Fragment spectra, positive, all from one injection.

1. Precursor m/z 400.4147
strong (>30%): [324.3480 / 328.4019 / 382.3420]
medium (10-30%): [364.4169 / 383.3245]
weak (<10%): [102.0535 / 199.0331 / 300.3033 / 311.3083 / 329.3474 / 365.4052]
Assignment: Tentative composition C25H54NO2+. This scan alone may not settle the call. Much of the strong signal is not assigned to this ion. tR 2183 s.

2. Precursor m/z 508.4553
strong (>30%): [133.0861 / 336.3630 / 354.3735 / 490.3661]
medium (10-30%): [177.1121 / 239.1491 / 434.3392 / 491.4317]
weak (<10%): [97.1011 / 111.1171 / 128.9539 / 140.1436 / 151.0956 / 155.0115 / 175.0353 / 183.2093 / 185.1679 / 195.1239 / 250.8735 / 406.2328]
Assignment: The ion is C28H62NO6+. tR 2178 s.

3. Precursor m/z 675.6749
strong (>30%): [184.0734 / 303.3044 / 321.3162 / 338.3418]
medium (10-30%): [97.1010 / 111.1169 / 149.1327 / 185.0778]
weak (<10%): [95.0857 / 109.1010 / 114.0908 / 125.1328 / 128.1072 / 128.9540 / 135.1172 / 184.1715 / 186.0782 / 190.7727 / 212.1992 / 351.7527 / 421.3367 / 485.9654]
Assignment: The ion at 338.3418 would be the monomer if this is a proton-bound dimer. Fragments with one fitting formula: 149.1327 C11H17+, 135.1172 C10H15+, 128.1072 C7H14NO+, 125.1328 C9H17+, 111.1169 C8H15+, 109.1010 C8H13+, 97.1010 C7H13+, 95.0857 C7H11+. No formula scored well. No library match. tR 2241 s.

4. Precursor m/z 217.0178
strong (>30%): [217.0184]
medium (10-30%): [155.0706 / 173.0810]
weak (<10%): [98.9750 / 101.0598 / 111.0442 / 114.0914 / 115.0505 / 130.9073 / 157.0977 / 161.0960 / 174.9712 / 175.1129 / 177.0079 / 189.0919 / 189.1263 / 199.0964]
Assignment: Fragments with one fitting formula: 111.0442 C6H7O2+. No formula scored well. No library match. tR 2173 s.

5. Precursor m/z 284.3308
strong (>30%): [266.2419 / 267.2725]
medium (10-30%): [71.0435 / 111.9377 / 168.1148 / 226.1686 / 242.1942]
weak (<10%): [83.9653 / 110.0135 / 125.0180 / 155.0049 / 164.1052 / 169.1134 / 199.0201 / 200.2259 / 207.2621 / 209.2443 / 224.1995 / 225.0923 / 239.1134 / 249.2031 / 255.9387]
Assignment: Tentative composition C19H42N+. Much of the strong signal is not assigned to this ion. tR 2173 s.

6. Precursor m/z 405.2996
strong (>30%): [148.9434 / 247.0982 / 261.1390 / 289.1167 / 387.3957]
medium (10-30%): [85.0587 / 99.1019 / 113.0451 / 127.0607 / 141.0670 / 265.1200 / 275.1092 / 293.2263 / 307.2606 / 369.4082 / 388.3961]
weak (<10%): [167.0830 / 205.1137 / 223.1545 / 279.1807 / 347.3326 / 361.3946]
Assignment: Tentative composition C25H41O4+. This scan alone may not settle the call. Much of the strong signal is not assigned to this ion. tR 2158 s.

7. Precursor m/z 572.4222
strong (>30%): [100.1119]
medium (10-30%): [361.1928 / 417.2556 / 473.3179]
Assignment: Fragments with one fitting formula: 100.1119 C6H14N+. Formula candidates: C35H59NO3P+ (score 0.10, explains 100%). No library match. tR 2218 s.

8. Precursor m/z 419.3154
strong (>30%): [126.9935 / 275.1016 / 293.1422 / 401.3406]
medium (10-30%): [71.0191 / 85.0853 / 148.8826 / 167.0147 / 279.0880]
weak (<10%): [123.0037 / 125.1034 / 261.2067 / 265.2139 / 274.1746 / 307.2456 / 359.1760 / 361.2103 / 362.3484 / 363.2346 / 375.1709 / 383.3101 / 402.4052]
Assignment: Tentative composition C26H43O4+. This scan alone may not settle the call. Much of the strong signal is not assigned to this ion. tR 2188 s.

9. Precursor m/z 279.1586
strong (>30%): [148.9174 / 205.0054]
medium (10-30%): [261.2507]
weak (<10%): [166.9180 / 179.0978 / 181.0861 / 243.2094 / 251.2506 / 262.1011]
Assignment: Tentative composition C16H23O4+. This scan alone may not settle the call. Much of the strong signal is not assigned to this ion. tR 2186 s.

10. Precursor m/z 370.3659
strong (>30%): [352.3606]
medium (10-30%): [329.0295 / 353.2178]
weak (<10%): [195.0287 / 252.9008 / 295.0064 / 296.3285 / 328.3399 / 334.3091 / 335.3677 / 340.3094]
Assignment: Tentative composition C23H48NO2+. This scan alone may not settle the call. tR 2178 s.

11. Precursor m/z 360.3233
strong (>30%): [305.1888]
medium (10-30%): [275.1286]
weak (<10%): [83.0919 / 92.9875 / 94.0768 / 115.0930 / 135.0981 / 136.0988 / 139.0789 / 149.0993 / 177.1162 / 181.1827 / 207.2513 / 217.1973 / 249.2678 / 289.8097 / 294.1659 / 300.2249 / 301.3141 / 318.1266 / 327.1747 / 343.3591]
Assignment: The ion is C22H43NNaO+. This ion alone may not settle the call. Much of the strong signal is not assigned to this ion. tR 2233 s.

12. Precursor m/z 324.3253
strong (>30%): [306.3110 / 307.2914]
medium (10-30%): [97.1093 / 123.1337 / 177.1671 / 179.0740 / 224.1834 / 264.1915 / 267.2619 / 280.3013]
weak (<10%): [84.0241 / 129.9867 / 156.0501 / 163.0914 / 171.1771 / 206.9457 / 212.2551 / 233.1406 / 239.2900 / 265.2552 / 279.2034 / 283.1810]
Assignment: Tentative composition C21H42NO+. Much of the strong signal is not assigned to this ion. tR 2165 s.

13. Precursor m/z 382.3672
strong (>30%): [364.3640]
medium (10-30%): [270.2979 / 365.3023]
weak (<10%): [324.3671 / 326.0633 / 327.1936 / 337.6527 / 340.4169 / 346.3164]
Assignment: Tentative composition C24H48NO2+. Much of the strong signal is not assigned to this ion. tR 2153 s.

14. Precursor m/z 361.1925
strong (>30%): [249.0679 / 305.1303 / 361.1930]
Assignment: Tentative composition C21H30O3P+. Class: Benzene and substituted derivatives. tR 2203 s.
Chance of each structure for C21H29O3P [M+H]+: CC(C)(C)c1ccc(OP(C)(=O)Oc2ccc(C(C)(C)C)cc2)cc1 (0.19); CC(C)(C)c1ccccc1OP(C)(=O)Oc1ccccc1C(C)(C)C (in silico) (0.03); something else (0.78)
Peak assignments: m/z 249.0679 C13H14O3P+ (C8H16 lost); m/z 305.1303 C17H22O3P+ (C4H8 lost); m/z 361.1930 precursor

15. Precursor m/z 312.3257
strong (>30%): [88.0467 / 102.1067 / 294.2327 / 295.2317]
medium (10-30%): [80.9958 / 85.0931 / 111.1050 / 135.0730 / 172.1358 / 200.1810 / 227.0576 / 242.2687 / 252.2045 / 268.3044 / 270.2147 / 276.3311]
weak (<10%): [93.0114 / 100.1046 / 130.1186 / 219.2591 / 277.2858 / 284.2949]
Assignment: Tentative composition C20H42NO+. This scan alone may not settle the call. Much of the strong signal is not assigned to this ion. tR 2200 s.

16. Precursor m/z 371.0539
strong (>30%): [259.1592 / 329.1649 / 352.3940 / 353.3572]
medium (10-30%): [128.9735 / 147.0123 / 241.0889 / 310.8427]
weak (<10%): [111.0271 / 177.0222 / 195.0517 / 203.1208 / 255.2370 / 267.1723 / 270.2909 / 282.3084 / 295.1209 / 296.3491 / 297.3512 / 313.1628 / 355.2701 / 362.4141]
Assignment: Reads as metal adduct ion. This scan alone may not settle the call. tR 2177 s.

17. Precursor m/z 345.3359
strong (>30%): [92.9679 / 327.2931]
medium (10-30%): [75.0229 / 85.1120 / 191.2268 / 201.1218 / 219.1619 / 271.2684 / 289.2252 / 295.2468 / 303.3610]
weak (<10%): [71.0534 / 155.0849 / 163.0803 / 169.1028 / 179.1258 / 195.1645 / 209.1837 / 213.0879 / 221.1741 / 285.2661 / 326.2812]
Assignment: Tentative composition C21H45O3+. This scan alone may not settle the call. Much of the strong signal is not assigned to this ion. tR 2155 s.

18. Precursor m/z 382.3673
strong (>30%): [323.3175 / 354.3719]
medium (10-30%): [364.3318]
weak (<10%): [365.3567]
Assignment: Likely formula C24H47NO2 ([M+H]+, ion C24H48NO2+). This scan alone may not settle the call. tR 2222 s.
Peak assignments: m/z 354.3719 C23H48NO+ (CO lost)

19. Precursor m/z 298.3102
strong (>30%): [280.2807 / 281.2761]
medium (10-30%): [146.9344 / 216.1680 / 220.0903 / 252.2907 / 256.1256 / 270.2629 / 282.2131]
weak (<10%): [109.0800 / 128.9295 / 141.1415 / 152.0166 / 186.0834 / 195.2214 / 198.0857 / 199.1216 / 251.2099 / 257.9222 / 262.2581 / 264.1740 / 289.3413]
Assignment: Tentative composition C19H40NO+. Much of the strong signal is not assigned to this ion. tR 2159 s.

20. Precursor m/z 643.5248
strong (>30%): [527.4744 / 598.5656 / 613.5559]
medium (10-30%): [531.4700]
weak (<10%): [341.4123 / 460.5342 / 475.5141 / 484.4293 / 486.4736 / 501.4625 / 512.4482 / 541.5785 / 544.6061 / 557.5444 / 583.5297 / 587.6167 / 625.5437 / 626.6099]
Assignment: Reads as inorganic or metal-containing ion. This scan alone may not settle the call. tR 2184 s.

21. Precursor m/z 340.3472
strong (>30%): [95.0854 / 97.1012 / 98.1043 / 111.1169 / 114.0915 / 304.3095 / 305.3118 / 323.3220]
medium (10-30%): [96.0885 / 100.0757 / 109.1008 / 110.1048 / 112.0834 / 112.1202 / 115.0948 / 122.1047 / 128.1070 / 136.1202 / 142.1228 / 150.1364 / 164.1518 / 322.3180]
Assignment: Precursor loses NH3 to 323.3220, H2O + NH3 to 305.3118. Fragments with one fitting formula: 128.1070 C7H14NO+, 114.0915 C6H12NO+, 111.1169 C8H15+, 109.1008 C8H13+, 100.0757 C5H10NO+, 97.1012 C7H13+, 95.0854 C7H11+. No formula scored well. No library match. tR 2238 s.

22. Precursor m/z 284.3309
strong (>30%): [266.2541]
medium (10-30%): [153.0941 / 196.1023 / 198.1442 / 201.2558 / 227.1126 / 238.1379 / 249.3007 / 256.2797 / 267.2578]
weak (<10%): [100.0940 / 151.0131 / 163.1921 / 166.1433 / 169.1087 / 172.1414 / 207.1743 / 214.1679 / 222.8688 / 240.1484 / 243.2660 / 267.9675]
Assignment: Tentative composition C19H42N+. Much of the strong signal is not assigned to this ion. tR 2240 s.

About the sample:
Organism or sample type: Homo sapiens
Mass spectrometer: LTQ Orbitrap Velos
Treatment: MERS-CoV delta4b mutant infection
Time: 0 hours
Method: lipidomics, positive mode
Material: Calu-3 2B4 cells
Title: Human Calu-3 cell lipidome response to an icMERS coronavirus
